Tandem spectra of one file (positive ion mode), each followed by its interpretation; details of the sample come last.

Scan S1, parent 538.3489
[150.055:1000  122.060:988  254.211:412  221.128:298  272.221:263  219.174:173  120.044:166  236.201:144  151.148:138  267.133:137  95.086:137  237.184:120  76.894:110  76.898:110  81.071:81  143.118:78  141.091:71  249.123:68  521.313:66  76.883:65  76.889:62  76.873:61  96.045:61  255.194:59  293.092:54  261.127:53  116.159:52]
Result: Low-mass fragments fit 151.148 C11H19+, 143.118 C7H15N2O+, 141.091 C8H13O2+, 122.060 C7H8NO+, 96.045 C5H6NO+, 95.086 C7H11+, 81.071 C6H9+. Eluted at 300 s.

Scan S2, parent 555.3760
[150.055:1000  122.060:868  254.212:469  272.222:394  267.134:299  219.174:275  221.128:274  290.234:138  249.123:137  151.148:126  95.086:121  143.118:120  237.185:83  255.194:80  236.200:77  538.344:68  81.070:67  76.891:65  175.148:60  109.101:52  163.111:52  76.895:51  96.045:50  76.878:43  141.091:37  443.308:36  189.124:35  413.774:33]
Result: Low-mass fragments fit 151.148 C11H19+, 122.060 C7H8NO+, 109.101 C8H13+, 95.086 C7H11+, 81.070 C6H9+. Eluted at 303 s.

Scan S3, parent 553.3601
[150.055:1000(C8H8NO2+)  122.060:785(C7H8NO+)  252.196:656(C15H26NO2+)  270.206:435(C15H28NO3+)  253.180:351(C15H25O3+)  235.169:286(C15H23O2+)  221.129:238(C12H17N2O2+)  267.134:171(C13H19N2O4+)  95.086:142(C7H11+)  288.218:130(C15H30NO4+)  217.159:89(C15H21O+)  249.123:81(C13H17N2O3+)  149.132:69(C11H17+)  81.071:64(C6H9+)  143.118:56(C7H15N2O+)  118.086:55(C5H12NO2+)  271.189:55  76.893:51  76.897:49  125.096:46(C8H13O+)  109.102:46(C8H13+)  76.887:42  536.331:41  211.169:37  139.112:36  177.127:35  86.061:35  518.322:34]
Result: Tentative composition C28H49N4O7+. Estimated probability 0.81. Eluted at 304 s.

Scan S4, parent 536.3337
[122.060:1000(C7H8NO+)  150.055:880(C8H8NO2+)  252.196:655(C15H26NO2+)  270.206:403(C15H28NO3+)  253.180:338(C15H25O3+)  235.169:288(C15H23O2+)  221.128:235(C12H17N2O2+)  267.134:132(C13H19N2O4+)  95.086:131(C7H11+)  81.070:98(C6H9+)  177.126:78  249.124:67(C13H17N2O3+)  288.217:63(C15H30NO4+)  149.132:60(C11H17+)  139.112:60(C9H15O+)  125.097:58(C8H13O+)  159.117:51(C12H15+)  143.118:50(C7H15N2O+)  217.161:48  110.012:47  420.239:46(C23H34NO6+)  206.181:45  107.086:45(C8H11+)]
Result: Tentative composition C28H46N3O7+. Another ion of the same compound would help confirm this. Estimated probability 0.79. Eluted at 305 s.

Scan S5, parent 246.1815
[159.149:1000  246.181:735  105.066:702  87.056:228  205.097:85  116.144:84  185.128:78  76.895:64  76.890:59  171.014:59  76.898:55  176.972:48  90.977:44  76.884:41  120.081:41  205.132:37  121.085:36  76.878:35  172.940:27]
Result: Low-mass fragments fit 116.144 C7H18N+, 105.066 C3H9N2O2+, 87.056 C3H7N2O+. Ranked ion formulas (unconfirmed): C11H24N3O3+ 0.42. Eluted at 308 s.

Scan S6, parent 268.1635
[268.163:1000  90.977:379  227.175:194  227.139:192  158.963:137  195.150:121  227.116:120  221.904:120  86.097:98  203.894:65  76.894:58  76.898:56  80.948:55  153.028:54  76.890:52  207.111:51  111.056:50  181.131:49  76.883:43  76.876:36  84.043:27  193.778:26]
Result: Low-mass fragments fit 86.097 C5H12N+. Possible markers: 86.097 (leucine or isoleucine immonium). Eluted at 308 s.

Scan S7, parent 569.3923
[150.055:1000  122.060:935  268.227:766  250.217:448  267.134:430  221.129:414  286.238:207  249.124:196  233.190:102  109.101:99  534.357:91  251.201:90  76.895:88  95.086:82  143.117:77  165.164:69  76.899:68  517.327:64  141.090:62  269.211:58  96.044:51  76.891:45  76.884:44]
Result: Low-mass fragments fit 165.164 C12H21+, 122.060 C7H8NO+, 109.101 C8H13+, 95.086 C7H11+. Eluted at 310 s.

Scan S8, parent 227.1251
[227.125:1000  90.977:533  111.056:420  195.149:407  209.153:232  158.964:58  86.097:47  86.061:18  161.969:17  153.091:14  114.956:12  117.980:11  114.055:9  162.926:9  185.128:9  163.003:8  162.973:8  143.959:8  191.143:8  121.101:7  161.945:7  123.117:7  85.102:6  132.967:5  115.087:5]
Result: Unassigned. Eluted at 312 s.

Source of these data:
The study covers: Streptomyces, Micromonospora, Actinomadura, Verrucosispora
Mass spectrometer: Q Exactive
Sample metadata: time: 7 days; material: bacterial culture crude extract; extract: ethyl acetate; strain: PTE-052; method: Q Exactive, C18, positive mode; medium: medium A1
Title: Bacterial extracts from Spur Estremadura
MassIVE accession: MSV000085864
